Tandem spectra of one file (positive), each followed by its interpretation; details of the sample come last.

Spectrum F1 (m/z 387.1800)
# large, over 15%
105.070 [C8H9+], 133.101 [C10H13+], 159.080 [C11H11O+], 161.096 [C11H13O+], 263.143 [C19H19O+], 281.154 [C19H21O2+], 309.147, 327.158 [C20H23O4+ loss of C2H4O2], 387.180 [precursor]
# small, up to 15%
119.086 [C9H11+], 121.065 [C8H9O+], 121.101 [C9H13+], 133.065 [C9H9O+], 149.060 [C9H9O2+], 149.096 [C10H13O+], 211.112 [C15H15O+], 237.128 [C17H17O+], 291.136
-> C22H27O6+; most likely C22H26O6 as [M+H]+. No structure assigned. CE 27.5.

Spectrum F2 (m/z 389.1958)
# large, over 15%
95.050 [C6H7O+], 105.070 [C8H9+], 121.065 [C8H9O+], 133.101 [C10H13+], 199.112 [C14H15O+], 283.169 [C19H23O2+], 311.165 [C20H23O3+ loss of C2H6O3], 329.174, 389.195 [precursor]
# small, up to 15%
93.070 [C7H9+], 133.064 [C9H9O+], 149.060 [C9H9O2+], 161.096 [C11H13O+], 167.071 [C9H11O3+], 171.117 [C13H15+], 177.055 [C10H9O3+], 181.101 [C14H13+], 215.143 [C15H19O+]
-> C22H29O6+; most likely C22H28O6 as [M+H]+. No structure assigned. CE 27.5.

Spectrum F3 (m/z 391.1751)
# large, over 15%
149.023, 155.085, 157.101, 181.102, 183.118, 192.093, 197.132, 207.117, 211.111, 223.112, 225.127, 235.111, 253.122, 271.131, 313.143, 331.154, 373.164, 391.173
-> Neutral losses: H2O to 373.164. Candidate ion formulas, none certain: C20H22F3N4O+ (score 0.72, explains 91%). Top candidate: [M+H]+ of C20H21F3N4O. If C20H22F3N4O+: assigned ions: 373.164 C20H20F3N4+, 271.131 C15H18F3O+, 225.127 C16H17O+, 223.112 C16H15O+, 211.111 C15H15O+, 207.117 C16H15+, 197.132 C15H17+, 192.093 C10H11FN3+, 157.101 C12H13+, 155.085 C12H11+. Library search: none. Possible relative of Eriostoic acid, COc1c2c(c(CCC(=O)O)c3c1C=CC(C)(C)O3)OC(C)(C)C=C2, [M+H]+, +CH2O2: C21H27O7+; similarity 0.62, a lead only. CE 27.5.

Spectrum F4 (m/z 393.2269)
# large, over 15%
93.071 [C7H9+], 105.070 [C8H9+], 107.086 [C8H11+], 119.086 [C9H11+], 131.085 [C10H11+], 155.085 [C12H11+], 159.080 [C11H11O+], 169.101 [C13H13+], 173.096 [C12H13O+], 183.117 [C14H15+], 197.132 [C15H17+], 211.148 [C16H19+], 213.127 [C15H17O+], 239.143, 257.153 [C17H21O2+], 317.175 [C19H25O4+ loss of C3H8O2], 335.185 [C19H27O5+ loss of C3H6O], 393.229 [precursor]
-> Best ion formula, uncertain: C22H33O6+. CE 27.5.

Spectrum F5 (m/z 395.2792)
# large, over 15%
57.034 [C3H5O+], 67.055 [C5H7+], 79.055 [C6H7+], 81.071 [C6H9+], 93.070 [C7H9+], 95.086 [C7H11+], 107.086 [C8H11+], 109.102 [C8H13+], 117.055 [C5H9O3+], 121.101 [C9H13+], 135.117 [C10H15+], 149.132 [C11H17+], 261.221 [C18H29O+], 395.280 [precursor]
# small, up to 15%
131.086 [C10H11+], 133.101 [C10H13+], 335.260, 377.270
-> C23H39O5+; most likely C23H38O5 as [M+H]+. No structure assigned. Class: Glycerolipids. CE 27.5.

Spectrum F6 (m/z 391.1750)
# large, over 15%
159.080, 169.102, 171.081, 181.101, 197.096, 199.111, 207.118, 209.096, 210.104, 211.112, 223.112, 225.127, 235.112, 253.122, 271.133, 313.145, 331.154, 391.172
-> Neutral losses: C2H4O2 to 331.154, C6H12O6 to 211.112. Candidate ion formulas, none certain: C21H27O7+ (score 0.89, explains 88%). Top candidate: [M+H]+ of C21H26O7. If C21H27O7+: fragments: 331.154 C19H23O5+, 271.133 C17H19O3+, 253.122 C17H17O2+, 225.127 C16H17O+, 223.112 C16H15O+, 211.112 C15H15O+, 209.096 C15H13O+, 207.118 C16H15+, 199.111 C14H15O+, 197.096 C14H13O+, 181.101 C14H13+, 171.081 C12H11O+, 169.102 C13H13+, 159.080 C11H11O+. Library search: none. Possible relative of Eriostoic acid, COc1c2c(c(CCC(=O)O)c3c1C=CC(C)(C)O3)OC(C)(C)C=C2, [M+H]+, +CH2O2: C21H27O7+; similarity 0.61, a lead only. CE 27.5.

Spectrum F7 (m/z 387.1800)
# large, over 15%
93.070 [C7H9+], 105.070 [C8H9+], 121.065 [C8H9O+], 133.101 [C10H13+], 161.096 [C11H13O+], 299.164 [C19H23O3+ loss of C3H4O3], 309.147, 327.159 [C20H23O4+ loss of C2H4O2], 345.170 [C20H25O5+ loss of C2H2O], 387.180 [precursor]
# small, up to 15%
133.065 [C9H9O+], 147.080 [C10H11O+], 149.096 [C10H13O+], 159.080 [C11H11O+], 211.111 [C15H15O+], 235.148 [C18H19+], 263.142 [C19H19O+], 281.154 [C19H21O2+]
-> C22H27O6+; most likely C22H26O6 as [M+H]+. No structure assigned. CE 27.5.

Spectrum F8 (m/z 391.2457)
# large, over 15%
391.245 [precursor]
# small, up to 15%
81.070 [C6H9+], 93.070 [C7H9+], 95.086 [C7H11+], 99.120, 109.101 [C8H13+], 149.023 [C8H5O3+], 172.153, 312.709, 333.744
-> Best ion formula, uncertain: C21H36NaO5+. CE 27.5.

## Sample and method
Source given for the study: Taxus wallichiana var. chinensis
Acquired on: Q Exactive
Project: Reference metabolome of Taxus wallichiana var. chinensis, several tissues, redundant spectra removed
